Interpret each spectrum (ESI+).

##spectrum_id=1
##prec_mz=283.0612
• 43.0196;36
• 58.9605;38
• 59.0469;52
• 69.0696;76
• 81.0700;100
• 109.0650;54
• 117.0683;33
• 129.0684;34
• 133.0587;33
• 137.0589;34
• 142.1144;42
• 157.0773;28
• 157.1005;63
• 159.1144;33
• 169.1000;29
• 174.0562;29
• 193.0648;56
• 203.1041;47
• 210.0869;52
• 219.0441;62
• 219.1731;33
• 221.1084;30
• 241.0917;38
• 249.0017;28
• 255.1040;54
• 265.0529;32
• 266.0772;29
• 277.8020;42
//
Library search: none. No formula scored well. Precursor loses CH2O2 + H2O to 219.0441, SO3 to 203.1041. By mass alone: 157.1005 C12H13+, 81.0700 C6H9+, 69.0696 C5H9+.

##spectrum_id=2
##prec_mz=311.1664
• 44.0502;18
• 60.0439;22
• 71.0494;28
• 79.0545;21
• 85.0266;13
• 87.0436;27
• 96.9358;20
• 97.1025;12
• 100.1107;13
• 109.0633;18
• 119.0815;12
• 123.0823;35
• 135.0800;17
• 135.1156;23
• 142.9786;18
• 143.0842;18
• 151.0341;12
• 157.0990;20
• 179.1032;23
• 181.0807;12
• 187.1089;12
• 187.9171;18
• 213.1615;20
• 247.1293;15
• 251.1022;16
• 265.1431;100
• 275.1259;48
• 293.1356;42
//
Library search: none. No formula scored well. By mass alone: 100.1107 C6H14N+, 87.0436 C4H7O2+, 79.0545 C6H7+, 60.0439 C2H6NO+, 44.0502 C2H6N+.

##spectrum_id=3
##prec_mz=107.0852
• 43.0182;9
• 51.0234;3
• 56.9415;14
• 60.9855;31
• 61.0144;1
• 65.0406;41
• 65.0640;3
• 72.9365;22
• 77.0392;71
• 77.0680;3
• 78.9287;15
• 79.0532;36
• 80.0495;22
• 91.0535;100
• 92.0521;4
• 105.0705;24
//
The ion is C8H11+. This scan alone may not settle the call.
Assigned peaks: m/z 77.0392 C6H5+ loss of C2H6; m/z 79.0532 C6H7+ loss of C2H4; m/z 91.0535 C7H7+ loss of CH4

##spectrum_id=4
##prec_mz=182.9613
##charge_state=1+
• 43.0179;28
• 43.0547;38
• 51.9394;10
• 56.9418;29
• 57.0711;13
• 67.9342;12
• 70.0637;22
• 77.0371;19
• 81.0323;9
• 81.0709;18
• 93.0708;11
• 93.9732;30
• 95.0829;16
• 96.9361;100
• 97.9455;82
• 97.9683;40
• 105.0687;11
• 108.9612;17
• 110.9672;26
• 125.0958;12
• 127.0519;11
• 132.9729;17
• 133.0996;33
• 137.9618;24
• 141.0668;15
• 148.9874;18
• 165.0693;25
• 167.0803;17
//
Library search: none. No formula scored well. Precursor loses C2H2O3 to 108.9612. By mass alone: 43.0179 C2H3O+.

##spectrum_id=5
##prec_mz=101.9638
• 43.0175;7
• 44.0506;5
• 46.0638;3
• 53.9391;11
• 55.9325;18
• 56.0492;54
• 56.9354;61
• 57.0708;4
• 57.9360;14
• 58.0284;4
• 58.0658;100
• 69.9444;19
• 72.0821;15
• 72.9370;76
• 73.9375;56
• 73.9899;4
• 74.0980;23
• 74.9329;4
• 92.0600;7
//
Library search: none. No formula scored well.

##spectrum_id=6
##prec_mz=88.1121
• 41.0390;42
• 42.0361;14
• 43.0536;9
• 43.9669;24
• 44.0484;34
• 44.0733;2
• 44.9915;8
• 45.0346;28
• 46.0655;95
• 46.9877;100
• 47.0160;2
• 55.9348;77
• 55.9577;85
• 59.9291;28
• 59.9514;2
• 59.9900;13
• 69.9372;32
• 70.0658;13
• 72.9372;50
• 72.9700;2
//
Ion C5H14N+, likely [M+H]+ of C5H13N; structure open. Much of the strong signal is not assigned to this ion.

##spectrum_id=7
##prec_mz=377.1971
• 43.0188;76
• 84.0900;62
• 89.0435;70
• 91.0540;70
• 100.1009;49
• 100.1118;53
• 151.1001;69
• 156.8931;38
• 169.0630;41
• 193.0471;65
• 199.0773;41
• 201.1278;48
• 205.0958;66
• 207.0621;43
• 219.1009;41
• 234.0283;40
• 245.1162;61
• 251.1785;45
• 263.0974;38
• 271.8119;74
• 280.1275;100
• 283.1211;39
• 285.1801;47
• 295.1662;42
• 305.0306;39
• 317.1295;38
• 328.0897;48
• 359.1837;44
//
Tentative composition C21H29O6+. The call may need more than this one scan. Much of the strong signal is not assigned to this ion.

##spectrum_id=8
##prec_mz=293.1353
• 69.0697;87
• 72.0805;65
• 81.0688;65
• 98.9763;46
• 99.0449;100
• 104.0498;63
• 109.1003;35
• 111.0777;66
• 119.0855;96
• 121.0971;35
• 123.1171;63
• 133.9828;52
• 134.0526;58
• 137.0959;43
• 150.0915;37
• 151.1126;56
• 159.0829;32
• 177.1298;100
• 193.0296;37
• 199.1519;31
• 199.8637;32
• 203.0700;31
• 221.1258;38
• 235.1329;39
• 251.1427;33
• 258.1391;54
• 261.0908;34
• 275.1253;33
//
Tentative composition C14H22NaO5+. The call may need more than this one scan. Much of the strong signal is not assigned to this ion.

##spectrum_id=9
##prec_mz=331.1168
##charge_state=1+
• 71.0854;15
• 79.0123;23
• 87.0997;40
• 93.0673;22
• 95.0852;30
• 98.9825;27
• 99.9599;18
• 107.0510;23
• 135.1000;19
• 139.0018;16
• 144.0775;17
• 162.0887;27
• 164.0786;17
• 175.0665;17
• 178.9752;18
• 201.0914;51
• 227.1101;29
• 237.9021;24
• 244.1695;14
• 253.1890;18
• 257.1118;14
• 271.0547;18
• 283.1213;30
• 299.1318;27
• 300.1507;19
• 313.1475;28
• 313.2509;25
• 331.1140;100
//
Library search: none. No formula scored well. By mass alone: 95.0852 C7H11+, 71.0854 C5H11+.

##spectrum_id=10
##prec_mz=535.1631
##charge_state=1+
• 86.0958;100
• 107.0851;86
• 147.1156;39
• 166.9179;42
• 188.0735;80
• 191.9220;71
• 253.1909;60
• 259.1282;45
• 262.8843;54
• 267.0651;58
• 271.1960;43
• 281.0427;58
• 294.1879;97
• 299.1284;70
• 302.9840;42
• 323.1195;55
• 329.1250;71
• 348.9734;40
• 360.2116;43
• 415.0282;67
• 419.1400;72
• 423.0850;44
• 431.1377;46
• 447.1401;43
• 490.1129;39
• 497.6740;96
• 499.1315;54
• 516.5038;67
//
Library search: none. No formula scored well. By mass alone: 107.0851 C8H11+, 86.0958 C5H12N+. Possible markers: 86.0958 (leucine or isoleucine immonium).

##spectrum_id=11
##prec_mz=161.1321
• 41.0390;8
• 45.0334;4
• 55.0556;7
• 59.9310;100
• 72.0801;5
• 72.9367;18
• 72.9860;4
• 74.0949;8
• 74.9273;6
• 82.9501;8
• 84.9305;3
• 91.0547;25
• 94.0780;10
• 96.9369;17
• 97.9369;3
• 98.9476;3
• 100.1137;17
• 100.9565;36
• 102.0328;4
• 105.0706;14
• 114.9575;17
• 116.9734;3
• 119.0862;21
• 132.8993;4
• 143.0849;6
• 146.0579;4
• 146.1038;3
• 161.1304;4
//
Tentative composition C12H17+. Much of the strong signal is not assigned to this ion.

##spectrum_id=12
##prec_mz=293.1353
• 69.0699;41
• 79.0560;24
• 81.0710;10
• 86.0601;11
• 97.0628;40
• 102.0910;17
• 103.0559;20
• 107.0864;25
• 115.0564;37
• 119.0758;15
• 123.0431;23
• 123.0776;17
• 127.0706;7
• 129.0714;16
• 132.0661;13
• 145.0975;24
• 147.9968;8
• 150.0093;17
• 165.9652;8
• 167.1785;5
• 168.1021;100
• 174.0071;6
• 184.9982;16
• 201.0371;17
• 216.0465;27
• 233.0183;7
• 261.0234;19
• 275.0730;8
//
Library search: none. No formula scored well. By mass alone: 132.0661 C5H10NO3+, 107.0864 C8H11+, 86.0601 C4H8NO+, 69.0699 C5H9+.

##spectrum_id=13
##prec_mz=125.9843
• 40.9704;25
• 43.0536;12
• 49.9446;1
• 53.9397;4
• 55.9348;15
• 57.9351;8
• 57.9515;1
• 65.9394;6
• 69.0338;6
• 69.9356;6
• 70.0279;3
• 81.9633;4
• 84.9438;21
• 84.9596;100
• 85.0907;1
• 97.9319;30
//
Likely inorganic or metal-containing ion.

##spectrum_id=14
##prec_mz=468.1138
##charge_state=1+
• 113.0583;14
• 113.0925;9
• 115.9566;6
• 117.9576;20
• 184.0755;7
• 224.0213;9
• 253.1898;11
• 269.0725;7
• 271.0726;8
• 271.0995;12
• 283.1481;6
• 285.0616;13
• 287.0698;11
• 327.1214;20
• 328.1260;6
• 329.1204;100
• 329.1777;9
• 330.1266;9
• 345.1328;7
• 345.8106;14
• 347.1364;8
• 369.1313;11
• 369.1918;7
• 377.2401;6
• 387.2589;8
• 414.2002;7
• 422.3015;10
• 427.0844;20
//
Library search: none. Candidate ion formulas, none certain: C17H24N3NaO9P+ 0.10.

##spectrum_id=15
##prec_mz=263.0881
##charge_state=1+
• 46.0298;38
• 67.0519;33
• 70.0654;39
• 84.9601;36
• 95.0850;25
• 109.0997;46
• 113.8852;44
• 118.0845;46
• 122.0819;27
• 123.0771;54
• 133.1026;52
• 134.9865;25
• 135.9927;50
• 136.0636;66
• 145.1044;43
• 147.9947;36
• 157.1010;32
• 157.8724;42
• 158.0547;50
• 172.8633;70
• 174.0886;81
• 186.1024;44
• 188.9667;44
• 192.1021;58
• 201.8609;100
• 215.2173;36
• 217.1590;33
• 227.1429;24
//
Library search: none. No formula scored well. By mass alone: 95.0850 C7H11+, 70.0654 C4H8N+. Possible markers: 70.0654 (proline immonium).

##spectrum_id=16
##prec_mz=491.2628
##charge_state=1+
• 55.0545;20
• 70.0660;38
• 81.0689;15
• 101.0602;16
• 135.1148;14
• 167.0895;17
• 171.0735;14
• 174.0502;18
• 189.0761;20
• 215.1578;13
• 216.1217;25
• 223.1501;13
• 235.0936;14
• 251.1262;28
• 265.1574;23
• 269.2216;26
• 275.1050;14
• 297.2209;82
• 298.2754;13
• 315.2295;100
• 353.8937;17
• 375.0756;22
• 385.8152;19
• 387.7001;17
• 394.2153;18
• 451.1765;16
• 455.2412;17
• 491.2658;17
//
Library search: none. No formula scored well. Precursor loses 2 H2O to 455.2412, C6H8O6 to 315.2295. By mass alone: 101.0602 C5H9O2+, 70.0660 C4H8N+, 55.0545 C4H7+. Possible markers: 70.0660 (proline immonium).

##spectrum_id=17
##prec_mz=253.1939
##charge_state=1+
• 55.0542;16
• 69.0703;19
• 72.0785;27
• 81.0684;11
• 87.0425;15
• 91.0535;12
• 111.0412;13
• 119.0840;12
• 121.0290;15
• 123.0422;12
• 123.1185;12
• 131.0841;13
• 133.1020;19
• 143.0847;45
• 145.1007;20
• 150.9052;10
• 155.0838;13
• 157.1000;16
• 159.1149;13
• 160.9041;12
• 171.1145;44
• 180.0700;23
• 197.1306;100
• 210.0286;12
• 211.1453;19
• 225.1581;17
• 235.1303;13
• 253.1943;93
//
Tentative composition C19H25+. The call may need more than this one scan.

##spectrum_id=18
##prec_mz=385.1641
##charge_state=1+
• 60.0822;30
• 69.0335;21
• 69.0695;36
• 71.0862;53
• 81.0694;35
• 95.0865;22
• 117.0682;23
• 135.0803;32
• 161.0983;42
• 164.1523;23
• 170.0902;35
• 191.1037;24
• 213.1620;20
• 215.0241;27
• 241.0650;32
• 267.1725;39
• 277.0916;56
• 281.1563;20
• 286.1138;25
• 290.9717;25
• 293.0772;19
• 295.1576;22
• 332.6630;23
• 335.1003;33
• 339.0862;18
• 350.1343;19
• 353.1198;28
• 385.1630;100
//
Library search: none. No formula scored well. By mass alone: 95.0865 C7H11+, 81.0694 C6H9+, 71.0862 C5H11+, 69.0695 C5H9+.

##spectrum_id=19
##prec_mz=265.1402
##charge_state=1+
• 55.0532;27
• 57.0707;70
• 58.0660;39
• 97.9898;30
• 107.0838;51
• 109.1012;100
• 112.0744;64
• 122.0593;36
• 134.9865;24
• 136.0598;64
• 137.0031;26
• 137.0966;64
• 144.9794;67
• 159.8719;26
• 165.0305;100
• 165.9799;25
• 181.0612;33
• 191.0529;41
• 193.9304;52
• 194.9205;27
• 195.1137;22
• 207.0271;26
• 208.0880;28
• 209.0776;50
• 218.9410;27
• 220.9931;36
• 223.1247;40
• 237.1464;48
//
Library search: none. No formula scored well. Precursor loses C4H8 to 209.0776. By mass alone: 137.0966 C9H13O+, 109.1012 C8H13+, 58.0660 C3H8N+, 57.0707 C4H9+, 55.0532 C4H7+.

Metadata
Organism: Homo sapiens
MS platform: 6545 Q-TOF LC/MS
Study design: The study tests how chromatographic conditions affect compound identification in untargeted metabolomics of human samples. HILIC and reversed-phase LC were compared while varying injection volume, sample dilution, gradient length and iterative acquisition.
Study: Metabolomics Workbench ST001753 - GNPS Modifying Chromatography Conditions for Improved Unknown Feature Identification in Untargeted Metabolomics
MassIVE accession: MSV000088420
